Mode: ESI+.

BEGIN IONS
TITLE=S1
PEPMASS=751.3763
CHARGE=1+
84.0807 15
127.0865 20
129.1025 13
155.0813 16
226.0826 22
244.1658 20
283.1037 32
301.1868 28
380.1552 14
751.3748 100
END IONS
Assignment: Ion C32H51N10O11+, likely [M+H]+ of C32H50N10O11; structure open. (p = 0.73). tR 0.6 min.

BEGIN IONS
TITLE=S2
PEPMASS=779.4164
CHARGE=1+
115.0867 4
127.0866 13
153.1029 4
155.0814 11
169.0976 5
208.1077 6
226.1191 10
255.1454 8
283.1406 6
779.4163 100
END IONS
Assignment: Ion formula probably C33H55N12O10+. (p = 0.50). tR 0.6 min.
Structure candidates for C33H54N12O10 [M+H]+, most likely first: CC(NC(=O)C1CCCN1C(=O)CN)C(=O)NCC(=O)N1CCCC1C(=O)NC(C)C(=O)NCC(=O)N1CCCC1C(=O)NC(CCCN=C(N)N)C(=O)O (in silico): 10%; not listed: 90%

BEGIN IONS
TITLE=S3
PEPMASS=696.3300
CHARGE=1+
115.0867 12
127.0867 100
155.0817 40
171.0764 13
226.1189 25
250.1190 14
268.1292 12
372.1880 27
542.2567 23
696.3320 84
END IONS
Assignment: Ion C29H46N9O11+, likely [M+H]+ of C29H45N9O11; structure open. (p = 0.85). tR 0.6 min.
Structure candidates for C29H45N9O11 [M+H]+, most likely first: CC(NC(=O)CNC(=O)C(CCC(N)=O)NC(=O)C1CCCN1C(=O)CNC(=O)C1CC(O)CN1C(=O)C1CCCN1C(=O)CN)C(=O)O (in silico): 21%; not listed: 79%

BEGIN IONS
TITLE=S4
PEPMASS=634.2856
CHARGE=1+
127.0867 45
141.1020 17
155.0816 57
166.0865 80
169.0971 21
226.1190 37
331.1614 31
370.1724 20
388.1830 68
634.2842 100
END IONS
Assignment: Formula: undetermined. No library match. tR 0.6 min.

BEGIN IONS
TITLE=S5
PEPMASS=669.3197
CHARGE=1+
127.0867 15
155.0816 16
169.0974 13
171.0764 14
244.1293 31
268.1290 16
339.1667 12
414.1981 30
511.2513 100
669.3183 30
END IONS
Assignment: Fragments with one fitting formula: 171.0764 C7H11N2O3+. Candidate ion formulas, none certain: C27H49N4O15+, score 0.08. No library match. tR 0.7 min.

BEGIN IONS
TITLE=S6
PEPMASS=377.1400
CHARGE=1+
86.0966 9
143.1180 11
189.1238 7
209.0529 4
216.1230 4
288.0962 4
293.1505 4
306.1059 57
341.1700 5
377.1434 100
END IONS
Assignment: Fragments with one fitting formula: 143.1180 C7H15N2O+, 86.0966 C5H12N+. Formula: undetermined. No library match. tR 0.7 min.

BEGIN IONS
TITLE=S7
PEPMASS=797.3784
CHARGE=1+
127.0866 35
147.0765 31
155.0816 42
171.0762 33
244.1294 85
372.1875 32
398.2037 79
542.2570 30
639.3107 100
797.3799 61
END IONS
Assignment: Ion C33H53N10O13+, likely [M+H]+ of C33H52N10O13; structure open. (p = 0.75). tR 0.7 min.

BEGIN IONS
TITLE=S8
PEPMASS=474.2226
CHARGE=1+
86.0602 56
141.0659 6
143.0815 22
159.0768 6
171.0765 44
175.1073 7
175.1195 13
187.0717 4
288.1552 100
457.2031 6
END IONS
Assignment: Fragments with one fitting formula: 171.0765 C7H11N2O3+, 143.0815 C6H11N2O2+, 141.0659 C6H9N2O2+, 86.0602 C4H8NO+. Formula: undetermined. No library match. tR 0.7 min.

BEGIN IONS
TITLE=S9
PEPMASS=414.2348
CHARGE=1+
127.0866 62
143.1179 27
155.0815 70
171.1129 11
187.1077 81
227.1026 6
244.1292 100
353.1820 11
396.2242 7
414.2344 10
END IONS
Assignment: Likely CC(N)C(=O)NC(C(=O)NCC(=O)N1CCCC1C(=O)NC(C)C(=O)O)C(C)C or a close isomer (C18H31N5O6, [M+H]+). Class: Polypeptides. (p = 0.73). tR 0.7 min.
Structure candidates for C18H31N5O6 [M+H]+, most likely first: CC(N)C(=O)NC(C(=O)NCC(=O)N1CCCC1C(=O)NC(C)C(=O)O)C(C)C: 73%; not listed: 27%

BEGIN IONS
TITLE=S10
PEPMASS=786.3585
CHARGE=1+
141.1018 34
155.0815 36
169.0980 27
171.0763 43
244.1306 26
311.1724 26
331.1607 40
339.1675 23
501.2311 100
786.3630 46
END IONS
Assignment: Fragments with one fitting formula: 171.0763 C7H11N2O3+. Formula: undetermined. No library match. tR 0.7 min.

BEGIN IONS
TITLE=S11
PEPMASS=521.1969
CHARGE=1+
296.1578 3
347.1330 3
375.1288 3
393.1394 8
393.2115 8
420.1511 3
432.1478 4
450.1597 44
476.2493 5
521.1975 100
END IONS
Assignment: Ion C20H30N6NaO9+, likely [M+Na]+ of C20H30N6O9; structure open. (p = 0.86). tR 0.7 min.

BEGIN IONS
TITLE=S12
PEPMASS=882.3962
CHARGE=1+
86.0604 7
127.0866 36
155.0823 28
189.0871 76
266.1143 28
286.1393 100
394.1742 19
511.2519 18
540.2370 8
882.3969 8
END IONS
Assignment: Ion formula probably C36H56N11O15+. (p = 0.59). tR 0.7 min.

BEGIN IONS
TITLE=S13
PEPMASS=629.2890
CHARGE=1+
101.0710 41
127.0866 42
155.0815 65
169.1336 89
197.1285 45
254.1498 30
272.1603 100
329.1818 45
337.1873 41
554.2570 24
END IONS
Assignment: Losses from the precursor: C2H5NO2 to 554.2570. Ion C25H41N8O11+, likely [M+H]+ of C25H40N8O11; structure open. (p = 0.82). tR 0.8 min.
Structure candidates for C25H40N8O11 [M+H]+, most likely first: CC(C)C(NC(=O)C1CCCN1C(=O)CNC(=O)C(CCC(N)=O)NC(=O)C(CC(=O)O)NC(=O)CN)C(=O)NCC(=O)O (in silico): 17%; not listed: 83%

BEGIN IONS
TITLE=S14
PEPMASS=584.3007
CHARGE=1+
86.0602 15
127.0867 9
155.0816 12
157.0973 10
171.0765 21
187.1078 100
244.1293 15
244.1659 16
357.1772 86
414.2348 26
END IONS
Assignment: Fragments with one fitting formula: 171.0765 C7H11N2O3+, 157.0973 C7H13N2O2+, 86.0602 C4H8NO+. Formula: undetermined. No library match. tR 0.8 min.

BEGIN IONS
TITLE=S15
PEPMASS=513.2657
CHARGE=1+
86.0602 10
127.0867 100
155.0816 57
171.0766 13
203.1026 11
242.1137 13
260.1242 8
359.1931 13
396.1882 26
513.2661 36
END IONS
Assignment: [M+H]+ of C22H36N6O8; a weak lead is CC(C)C(NC(=O)C1CCCN1C(=O)CN)C(=O)NCC(=O)N1CCCC1C(=O)NC(CO)C(=O)O or something close to it. Class: Polypeptides. (p = 0.69). tR 0.8 min.
Structure candidates for C22H36N6O8 [M+H]+, most likely first: CC(C)C(NC(=O)C1CCCN1C(=O)CN)C(=O)NCC(=O)N1CCCC1C(=O)NC(CO)C(=O)O: 69%; not listed: 31%

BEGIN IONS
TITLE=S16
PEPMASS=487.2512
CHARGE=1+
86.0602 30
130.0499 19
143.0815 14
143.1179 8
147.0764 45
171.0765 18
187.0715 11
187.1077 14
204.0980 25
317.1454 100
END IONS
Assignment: Ion C20H35N6O8+, likely [M+H]+ of C20H34N6O8; structure open. This scan alone may not settle the call. (p = 0.79). tR 0.8 min.

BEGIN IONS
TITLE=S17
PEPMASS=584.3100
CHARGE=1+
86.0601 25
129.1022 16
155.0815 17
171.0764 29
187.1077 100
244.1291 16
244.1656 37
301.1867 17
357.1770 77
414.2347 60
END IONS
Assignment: Fragments with one fitting formula: 171.0764 C7H11N2O3+, 86.0601 C4H8NO+. Formula: undetermined. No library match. tR 0.8 min.

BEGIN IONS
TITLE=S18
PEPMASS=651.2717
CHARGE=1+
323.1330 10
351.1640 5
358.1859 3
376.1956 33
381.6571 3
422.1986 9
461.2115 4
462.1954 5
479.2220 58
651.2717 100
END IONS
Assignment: Ion C25H40N8NaO11+, likely [M+Na]+ of C25H40N8O11; structure open. (p = 0.82). tR 0.8 min.

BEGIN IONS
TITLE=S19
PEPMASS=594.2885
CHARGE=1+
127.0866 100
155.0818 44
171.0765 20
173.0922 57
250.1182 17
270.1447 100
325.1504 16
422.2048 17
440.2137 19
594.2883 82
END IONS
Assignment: [M+H]+ of C26H39N7O9; a weak lead is NCC(=O)N1CCCC1C(=O)N1CC(O)CC1C(=O)NCC(=O)N1CCCC1C(=O)N1CC(O)CC1C(=O)NCC=O or something close to it. (p = 0.51). tR 0.8 min.

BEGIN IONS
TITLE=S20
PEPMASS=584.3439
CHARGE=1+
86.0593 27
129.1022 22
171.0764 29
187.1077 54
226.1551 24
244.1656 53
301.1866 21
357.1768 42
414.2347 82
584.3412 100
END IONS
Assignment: Fragments with one fitting formula: 171.0764 C7H11N2O3+, 129.1022 C6H13N2O+, 86.0593 C4H8NO+. Candidate ion formulas, none certain: C31H46N5O6+, score 0.09. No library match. tR 0.9 min.

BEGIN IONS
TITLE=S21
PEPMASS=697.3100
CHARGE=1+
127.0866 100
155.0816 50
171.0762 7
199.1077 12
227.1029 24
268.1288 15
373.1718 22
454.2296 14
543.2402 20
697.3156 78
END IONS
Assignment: Ion formula probably C29H45N8O12+. (p = 0.66). tR 0.9 min.
Structure candidates for C29H44N8O12 [M+H]+, most likely first: CC(NC(=O)CNC(=O)C(CCC(=O)O)NC(=O)C1CCCN1C(=O)CNC(=O)C1CC(O)CN1C(=O)C1CCCN1C(=O)CN)C(=O)O (in silico): 10%; not listed: 90%

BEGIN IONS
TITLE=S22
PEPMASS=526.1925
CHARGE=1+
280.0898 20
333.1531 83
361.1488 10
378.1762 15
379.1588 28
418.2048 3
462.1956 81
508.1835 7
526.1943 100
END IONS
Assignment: Ion formula probably C20H33N5NaO8S+. Another ion of the same compound would help confirm this. (p = 0.52). tR 0.9 min.

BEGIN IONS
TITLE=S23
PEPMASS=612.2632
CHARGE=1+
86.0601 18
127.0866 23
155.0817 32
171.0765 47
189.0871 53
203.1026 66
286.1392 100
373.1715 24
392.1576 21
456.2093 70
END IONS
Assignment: Ion formula probably C25H38N7O11+. Another ion of the same compound would help confirm this. (p = 0.61). tR 0.9 min.

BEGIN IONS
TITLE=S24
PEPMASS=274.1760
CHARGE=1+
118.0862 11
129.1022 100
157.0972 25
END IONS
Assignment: [M+H]+ of C12H23N3O4; a weak lead is Gly-Val-Val, CC(C)C(NC(=O)C(NC(=O)CN)C(C)C)C(=O)O or something close to it. (p = 0.63). tR 0.9 min.
Structure candidates for C12H23N3O4 [M+H]+, most likely first: Gly-Val-Val, CC(C)C(NC(=O)C(NC(=O)CN)C(C)C)C(=O)O: 63%; not listed: 37%

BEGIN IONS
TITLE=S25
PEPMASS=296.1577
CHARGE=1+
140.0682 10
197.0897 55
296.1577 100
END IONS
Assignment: Ion C12H23N3NaO4+, likely [M+Na]+ of C12H23N3O4; structure open. (p = 0.72). tR 0.9 min.
Structure candidates for C12H23N3O4 [M+Na]+, most likely first: Gly-Val-Val, CC(C)C(NC(=O)C(NC(=O)CN)C(C)C)C(=O)O: 49%; not listed: 51%

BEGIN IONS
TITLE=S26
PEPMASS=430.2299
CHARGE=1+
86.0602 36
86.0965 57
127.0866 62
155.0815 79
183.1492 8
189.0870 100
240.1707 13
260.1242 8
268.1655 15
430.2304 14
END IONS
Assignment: Ion C18H32N5O7+, likely [M+H]+ of C18H31N5O7; structure open. Class: Polypeptides. (p = 0.76). tR 0.9 min.
Structure candidates for C18H31N5O7 [M+H]+, most likely first: CC(C)CC(NC(=O)C1CCCN1C(=O)CN)C(=O)NCC(=O)NC(CO)C(=O)O: 7%; CCC(C)C(NC(=O)C1CCCN1C(=O)CN)C(=O)NCC(=O)NC(CO)C(=O)O: 4%; not listed: 89%

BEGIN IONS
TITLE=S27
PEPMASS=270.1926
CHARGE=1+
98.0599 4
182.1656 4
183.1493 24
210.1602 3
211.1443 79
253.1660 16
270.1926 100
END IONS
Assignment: Losses from the precursor: NH3 to 253.1660. [M+H]+ of C12H23N5O2; a weak lead is cyclo(L-Leu-Arg), CC(C)CC1NC(=O)C(CCCNC(=N)N)NC1=O or something close to it. Class: Carboxylic acids and derivatives. (p = 0.51). tR 1.0 min.
Structure candidates for C12H23N5O2 [M+H]+, most likely first: cyclo(L-Leu-Arg), CC(C)CC1NC(=O)C(CCCNC(=N)N)NC1=O: 36%; CCC(C)C1NC(=O)C(CCCNC(=N)N)NC1=O (in silico): 8%; not listed: 56%

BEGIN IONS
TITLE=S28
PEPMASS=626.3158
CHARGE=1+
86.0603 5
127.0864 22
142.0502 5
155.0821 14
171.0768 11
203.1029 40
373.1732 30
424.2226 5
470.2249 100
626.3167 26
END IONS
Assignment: Ion C27H44N7O10+, likely [M+H]+ of C27H43N7O10; structure open. Class: Polypeptides. (p = 0.84). tR 1.0 min.
Structure candidates for C27H43N7O10 [M+H]+, most likely first: CC(C)C(N)C(=O)NCC(=O)N1CCCC1C(=O)N1CC(O)CC1C(=O)NCC(=O)N1CCCC1C(=O)NC(CO)C(=O)O (in silico): 18%; not listed: 82%

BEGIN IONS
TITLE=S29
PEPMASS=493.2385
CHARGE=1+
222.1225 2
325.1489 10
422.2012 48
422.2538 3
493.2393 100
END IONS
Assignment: Ion formula probably C20H34N6NaO7+. (p = 0.75). tR 1.0 min.

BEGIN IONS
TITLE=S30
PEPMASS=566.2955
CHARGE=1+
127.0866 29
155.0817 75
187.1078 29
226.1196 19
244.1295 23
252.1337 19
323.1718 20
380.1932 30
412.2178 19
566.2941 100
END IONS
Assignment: Formula: undetermined. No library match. tR 1.0 min.

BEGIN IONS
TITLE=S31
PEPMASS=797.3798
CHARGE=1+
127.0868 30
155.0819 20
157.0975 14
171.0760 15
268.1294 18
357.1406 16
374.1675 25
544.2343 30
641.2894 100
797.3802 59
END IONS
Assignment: Ion formula probably C33H53N10O13+. (p = 0.57). tR 1.0 min.
Structure candidates for C33H52N10O13 [M+H]+, most likely first: CC(C)C(N)C(=O)NCC(=O)N1CCCC1C(=O)N1CC(O)CC1C(=O)NCC(=O)N1CCCC1C(=O)NC(CO)C(=O)NCC(=O)NC(CC(N)=O)C(=O)O (in silico): 13%; not listed: 87%

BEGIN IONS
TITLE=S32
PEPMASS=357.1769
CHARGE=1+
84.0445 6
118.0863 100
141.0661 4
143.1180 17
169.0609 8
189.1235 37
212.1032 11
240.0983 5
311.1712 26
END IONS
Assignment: Losses from the precursor: CH2O2 to 311.1712. Ion C15H25N4O6+, likely [M+H]+ of C15H24N4O6; structure open. (p = 0.80). tR 1.1 min.
Structure candidates, most likely first: CC(NC(=O)CNC(=O)C1CCC(=O)N1)C(=O)NC(C(=O)O)C(C)C as [M+H]+ (in silico): 15%; CC(NC(=O)CNC(=O)C(N)CCC(=O)O)C(=O)NC(C(=O)O)C(C)C as [M+H-H2O]+ (in silico): 3%; not listed: 82%

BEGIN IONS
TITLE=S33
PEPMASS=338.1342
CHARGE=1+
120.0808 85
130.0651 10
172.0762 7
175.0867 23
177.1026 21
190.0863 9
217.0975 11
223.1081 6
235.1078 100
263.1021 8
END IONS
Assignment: Likely Asp-Phe-Gly, NC(CC(=O)O)C(=O)NC(Cc1ccccc1)C(=O)NCC(=O)O or a close isomer (C15H19N3O6, [M+H]+). Class: Polypeptides. (p = 0.75). tR 1.1 min.
Structure candidates for C15H19N3O6 [M+H]+, most likely first: Asp-Phe-Gly, NC(CC(=O)O)C(=O)NC(Cc1ccccc1)C(=O)NCC(=O)O: 75%; not listed: 25%

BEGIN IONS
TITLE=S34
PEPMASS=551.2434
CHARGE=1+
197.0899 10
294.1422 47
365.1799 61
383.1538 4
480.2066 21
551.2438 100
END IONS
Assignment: Ion formula probably C22H36N6NaO9+. (p = 0.52). tR 1.1 min.

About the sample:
Source: Bacillus
Instrument: Q Exactive
Preparation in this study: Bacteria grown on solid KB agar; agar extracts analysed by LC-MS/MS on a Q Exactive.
Time: 24 h
Dataset: Pseud Bac interaction
Tags: Bacterial interactions
